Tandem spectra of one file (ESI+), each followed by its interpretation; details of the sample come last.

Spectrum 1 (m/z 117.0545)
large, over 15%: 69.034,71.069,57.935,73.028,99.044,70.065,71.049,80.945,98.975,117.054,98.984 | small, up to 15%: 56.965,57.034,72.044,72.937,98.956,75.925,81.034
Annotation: Neutral losses: H2O to 99.044, CH2O2 to 71.049, C2H4O2 to 57.034. Small ions: 99.044 C5H7O2+, 73.028 C3H5O2+, 72.044 C3H6NO+, 71.049 C4H7O+, 69.034 C4H5O+, 57.034 C3H5O+. Observed at 2.0 min.

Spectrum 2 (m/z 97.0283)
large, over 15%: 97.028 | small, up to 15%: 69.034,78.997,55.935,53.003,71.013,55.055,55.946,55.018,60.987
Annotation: Neutral losses: CO to 69.034. Tentative composition C5H5O2+. Observed at 1.9 min.
Candidates for C5H4O2 [M+H]+, with the chance of each: 4-Pyrone, O=c1ccocc1 (0.21); Furfural, O=Cc1ccco1 (0.05); none of these (0.74)

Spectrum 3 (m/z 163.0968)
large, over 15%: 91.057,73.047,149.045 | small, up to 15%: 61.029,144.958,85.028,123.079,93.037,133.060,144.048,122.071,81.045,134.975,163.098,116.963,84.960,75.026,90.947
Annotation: Small ions: 122.071 C6H8N3+, 81.045 C4H5N2+, 61.029 C2H5O2+. Observed at 2.0 min.

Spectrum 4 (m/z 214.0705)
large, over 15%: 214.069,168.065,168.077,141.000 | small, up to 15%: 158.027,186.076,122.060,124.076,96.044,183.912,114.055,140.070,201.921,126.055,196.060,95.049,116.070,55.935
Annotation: Neutral losses: CO to 186.076, CH2O2 to 168.065. Small ions: 168.065 C8H10NO3+, 126.055 C6H8NO2+, 124.076 C7H10NO+, 122.060 C7H8NO+, 114.055 C5H8NO2+, 96.044 C5H6NO+, 95.049 C6H7O+. Observed at 2.1 min.

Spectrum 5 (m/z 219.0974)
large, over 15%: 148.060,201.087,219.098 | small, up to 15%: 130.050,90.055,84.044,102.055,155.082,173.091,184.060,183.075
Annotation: Neutral losses: H2O to 201.087, C5H7NO3 to 90.055. [M+H]+ of C8H14N2O5; probably Alanine glutamate, CC(N)C(=O)NC(CCC(=O)O)C(=O)O or a near isomer. Likely class: Carboxylic acids and derivatives. Observed at 2.0 min.
Candidates for C8H14N2O5 [M+H]+, with the chance of each: Alanine glutamate, CC(N)C(=O)NC(CCC(=O)O)C(=O)O (0.80); none of these (0.20)

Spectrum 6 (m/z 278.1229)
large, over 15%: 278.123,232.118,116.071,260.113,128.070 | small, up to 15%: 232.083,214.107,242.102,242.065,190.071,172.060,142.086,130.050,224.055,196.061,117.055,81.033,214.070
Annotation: Neutral losses: H2O to 260.113, CH2O2 to 232.118, CH2O2 + H2O to 214.107, C6H10O5 to 116.071. C11H20NO7+; most likely C11H19NO7 as [M+H]+. No structure assigned. This scan alone may not settle the call. Observed at 2.0 min.
Candidates for C11H19NO7 [M+H]+, with the chance of each: O=C(OCC1OC(O)C(O)C(O)C1O)C1CCCN1 (0.11); O=CC(O)C(O)C(O)C(O)COC(=O)C1CCCN1 (0.08); none of these (0.81)

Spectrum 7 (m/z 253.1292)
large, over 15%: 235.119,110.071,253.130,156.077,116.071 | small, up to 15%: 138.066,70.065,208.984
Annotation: Neutral losses: H2O to 235.119. [M+H]+ of C11H16N4O3; a weak lead is Histidylproline, NC(Cc1c[nH]cn1)C(=O)N1CCCC1C(=O)O or something close to it. Likely class: Carboxylic acids and derivatives. Observed at 2.0 min.
Candidates for C11H16N4O3 [M+H]+, with the chance of each: Histidylproline, NC(Cc1c[nH]cn1)C(=O)N1CCCC1C(=O)O (0.54); Pro-His, O=C(O)C(Cc1cnc[nH]1)NC(=O)C1CCCN1 (0.03); none of these (0.43)

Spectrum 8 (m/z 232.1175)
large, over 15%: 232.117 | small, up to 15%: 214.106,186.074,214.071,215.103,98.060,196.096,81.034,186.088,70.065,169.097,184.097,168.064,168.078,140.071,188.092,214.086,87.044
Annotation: Neutral losses: H2O to 214.106, 2 H2O to 196.096, C6H10O5 to 70.065. The ion is C10H18NO5+. This scan alone may not settle the call. Observed at 2.0 min.

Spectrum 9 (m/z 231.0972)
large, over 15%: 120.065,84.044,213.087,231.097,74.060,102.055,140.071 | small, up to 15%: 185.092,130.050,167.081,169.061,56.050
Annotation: Neutral losses: H2O to 213.087, CH2O2 to 185.092, C5H7NO3 to 102.055. [M+H-H2O]+ of C9H16N2O6; a weak lead is Glu-Thr, CC(O)C(NC(=O)C(N)CCC(=O)O)C(=O)O or something close to it. Observed at 1.9 min.
Candidates, with the chance of each: CC(O)C(NC(=O)C1CCC(=O)N1)C(=O)O as [M+H]+ (0.25); Glu-Thr, CC(O)C(NC(=O)C(N)CCC(=O)O)C(=O)O as [M+H-H2O]+ (0.20); gamma-glutamylthreonine, CC(O)C(NC(=O)CCC(N)C(=O)O)C(=O)O as [M+H-H2O]+ (0.04); none of these (0.51)

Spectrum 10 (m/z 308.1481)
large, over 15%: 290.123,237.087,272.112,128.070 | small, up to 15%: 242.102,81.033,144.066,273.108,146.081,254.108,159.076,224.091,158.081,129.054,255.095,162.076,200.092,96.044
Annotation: Small ions: 159.076 C6H11N2O3+, 146.081 C6H12NO3+, 144.066 C6H10NO3+, 128.070 C6H10NO2+, 81.033 C5H5O+. Observed at 2.0 min.

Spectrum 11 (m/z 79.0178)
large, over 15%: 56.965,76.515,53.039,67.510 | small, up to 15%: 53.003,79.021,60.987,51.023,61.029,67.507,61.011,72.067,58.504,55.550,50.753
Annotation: Tentative composition C5H3O+. Possibly formed in the source. Some main peaks are unassigned, so the spectrum may be mixed. Observed at 1.9 min.

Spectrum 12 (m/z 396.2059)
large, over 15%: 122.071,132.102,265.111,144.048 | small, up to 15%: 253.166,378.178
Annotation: Small ions: 132.102 C6H14NO2+, 122.071 C6H8N3+. Candidate ion formulas, none certain: C18H30N5O3S+ (95% of fragment height). Observed at 1.8 min.

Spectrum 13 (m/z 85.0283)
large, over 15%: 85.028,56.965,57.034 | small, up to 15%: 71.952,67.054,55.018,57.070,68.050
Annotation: Neutral losses: CO to 57.034, CH2O to 55.018. C4H5O2+; most likely C4H4O2 as [M+H]+. No structure assigned. Observed at 1.9 min.

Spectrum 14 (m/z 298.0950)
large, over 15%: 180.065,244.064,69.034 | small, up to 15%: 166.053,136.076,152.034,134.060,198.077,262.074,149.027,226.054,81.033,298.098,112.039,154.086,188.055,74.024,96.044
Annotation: Neutral losses: 3 H2O to 244.064, C5H8O4 to 166.053. C10H20NO7S+; most likely C10H19NO7S as [M+H]+. No structure assigned. Likely class: Carboxylic acids and derivatives. Observed at 1.9 min.

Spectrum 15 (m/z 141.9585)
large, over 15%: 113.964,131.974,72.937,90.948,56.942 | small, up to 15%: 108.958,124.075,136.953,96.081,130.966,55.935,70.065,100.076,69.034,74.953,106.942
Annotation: Likely inorganic or metal-containing ion. Observed at 2.1 min.

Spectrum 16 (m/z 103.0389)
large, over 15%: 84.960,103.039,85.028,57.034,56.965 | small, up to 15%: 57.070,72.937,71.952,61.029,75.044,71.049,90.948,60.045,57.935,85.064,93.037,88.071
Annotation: Neutral losses: H2O to 85.028, CH2O2 to 57.034. C4H7O3+; most likely C4H6O3 as [M+H]+. No structure assigned. Observed at 1.9 min.

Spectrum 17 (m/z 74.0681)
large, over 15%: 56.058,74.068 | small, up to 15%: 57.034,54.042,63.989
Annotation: Neutral losses: H2O to 56.058. The ion is C4H9O+. What was isolated is the M+1 isotope of that ion. Observed at 1.9 min.

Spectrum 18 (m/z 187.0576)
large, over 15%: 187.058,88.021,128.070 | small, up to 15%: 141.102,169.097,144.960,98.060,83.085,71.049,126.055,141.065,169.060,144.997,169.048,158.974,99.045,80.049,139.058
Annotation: The ion is C6H12NaO5+. This ion alone may not settle the call. Observed at 2.0 min.

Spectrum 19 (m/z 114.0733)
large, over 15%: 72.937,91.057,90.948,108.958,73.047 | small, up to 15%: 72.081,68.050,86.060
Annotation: Not annotated. Observed at 1.9 min.

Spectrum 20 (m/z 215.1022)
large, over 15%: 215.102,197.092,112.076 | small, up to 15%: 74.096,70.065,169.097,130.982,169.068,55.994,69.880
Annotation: Neutral losses: H2O to 197.092, CH2O2 to 169.097. C9H15N2O4+; most likely C9H14N2O4 as [M+H]+. No structure assigned. Likely class: Carboxylic acids and derivatives. This scan alone may not settle the call. Observed at 2.1 min.

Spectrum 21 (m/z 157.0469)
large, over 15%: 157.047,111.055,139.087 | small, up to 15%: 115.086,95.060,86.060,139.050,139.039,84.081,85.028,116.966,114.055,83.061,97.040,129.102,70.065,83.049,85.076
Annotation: Tentative composition C5H10NaO4+. This ion alone may not settle the call. Observed at 2.0 min.

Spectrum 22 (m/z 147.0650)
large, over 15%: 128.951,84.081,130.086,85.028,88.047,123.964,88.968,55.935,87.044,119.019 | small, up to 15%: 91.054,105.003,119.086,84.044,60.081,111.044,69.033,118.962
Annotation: Neutral losses: C2H4O2 to 87.044. Small ions: 87.044 C4H7O2+, 85.028 C4H5O2+, 84.081 C5H10N+, 84.044 C4H6NO+, 69.033 C4H5O+. Commonly read as 85.028 (the acylcarnitine marker), 84.081 (lysine or pipecolate immonium), though other structures fit. Observed at 2.0 min.

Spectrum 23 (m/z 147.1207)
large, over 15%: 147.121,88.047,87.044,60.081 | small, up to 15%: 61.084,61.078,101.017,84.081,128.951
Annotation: Neutral losses: C3H9N to 88.047. The ion is C7H16NO2+. What was isolated is the M+1 isotope of that ion. Observed at 1.9 min.

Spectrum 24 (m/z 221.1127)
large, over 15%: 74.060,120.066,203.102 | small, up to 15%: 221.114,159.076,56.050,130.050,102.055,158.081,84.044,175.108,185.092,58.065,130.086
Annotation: Neutral losses: H2O to 203.102. [M+H]+ of C8H16N2O5; a weak lead is threonyl-threonine, CC(O)C(N)C(=O)NC(C(=O)O)C(C)O or something close to it. Likely class: Carboxylic acids and derivatives. Observed at 1.9 min.
Candidates for C8H16N2O5 [M+H]+, with the chance of each: threonyl-threonine, CC(O)C(N)C(=O)NC(C(=O)O)C(C)O (0.65); CC(O)C(N)C(=O)OC(C)C(N)C(=O)O (0.03); none of these (0.32)

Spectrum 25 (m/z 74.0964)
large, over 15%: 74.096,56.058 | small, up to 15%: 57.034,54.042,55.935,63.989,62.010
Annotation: The ion is C4H12N+. Observed at 2.1 min.

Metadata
Source: Homo sapiens
Treatment: vegan diet
Method: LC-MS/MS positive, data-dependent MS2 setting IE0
Extract: wet
Material: stool
Study: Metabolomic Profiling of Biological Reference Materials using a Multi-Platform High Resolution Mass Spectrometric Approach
